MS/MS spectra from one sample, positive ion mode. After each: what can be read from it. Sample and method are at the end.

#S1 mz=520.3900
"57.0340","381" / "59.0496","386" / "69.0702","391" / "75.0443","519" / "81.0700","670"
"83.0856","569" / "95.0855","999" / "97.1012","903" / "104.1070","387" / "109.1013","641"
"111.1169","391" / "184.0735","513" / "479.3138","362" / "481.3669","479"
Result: By mass alone: 111.1169 C8H15+, 109.1013 C8H13+, 104.1070 C5H14NO+, 97.1012 C7H13+, 95.0855 C7H11+, 83.0856 C6H11+, 81.0700 C6H9+, 75.0443 C3H7O2+, 69.0702 C5H9+, 59.0496 C3H7O+, 57.0340 C3H5O+. Commonly read as 104.1070 (choline), though other structures fit. No formula scored well. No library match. RT 334 s.

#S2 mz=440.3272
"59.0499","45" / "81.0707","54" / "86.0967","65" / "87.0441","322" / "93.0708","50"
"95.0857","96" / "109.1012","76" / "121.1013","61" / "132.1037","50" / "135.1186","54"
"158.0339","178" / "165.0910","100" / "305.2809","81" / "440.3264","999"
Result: By mass alone: 109.1012 C8H13+, 95.0857 C7H11+, 93.0708 C7H9+, 87.0441 C4H7O2+, 86.0967 C5H12N+, 81.0707 C6H9+, 59.0499 C3H7O+. Commonly read as 86.0967 (leucine or isoleucine immonium), though other structures fit. No formula scored well. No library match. RT 350 s.

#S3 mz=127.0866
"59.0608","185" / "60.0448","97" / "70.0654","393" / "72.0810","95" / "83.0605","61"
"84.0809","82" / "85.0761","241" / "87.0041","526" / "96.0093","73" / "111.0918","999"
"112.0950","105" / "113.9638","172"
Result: Ion formula C6H11N2O+; adduct and structure open. RT 357 s.

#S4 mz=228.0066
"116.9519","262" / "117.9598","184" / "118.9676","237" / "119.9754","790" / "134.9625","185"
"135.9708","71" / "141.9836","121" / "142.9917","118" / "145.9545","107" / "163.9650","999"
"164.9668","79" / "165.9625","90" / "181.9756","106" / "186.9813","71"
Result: Likely inorganic or metal-containing ion. Estimated probability 0.80. RT 466 s.

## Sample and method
Source: Mus musculus
Acquired on: Q Exactive
Preparation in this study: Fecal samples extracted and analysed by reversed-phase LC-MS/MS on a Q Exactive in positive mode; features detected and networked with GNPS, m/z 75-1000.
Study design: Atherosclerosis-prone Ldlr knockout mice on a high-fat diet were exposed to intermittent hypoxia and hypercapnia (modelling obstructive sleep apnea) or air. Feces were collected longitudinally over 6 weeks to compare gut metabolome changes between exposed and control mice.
Run details: medium: high-fat diet; genotype: Ldlr knockout; health: obstructive sleep apnea model; material: feces; method: RPLC positive mode Q Exactive; time: age 10 weeks; treatment: intermittent hypoxia and hypercapnia
Study: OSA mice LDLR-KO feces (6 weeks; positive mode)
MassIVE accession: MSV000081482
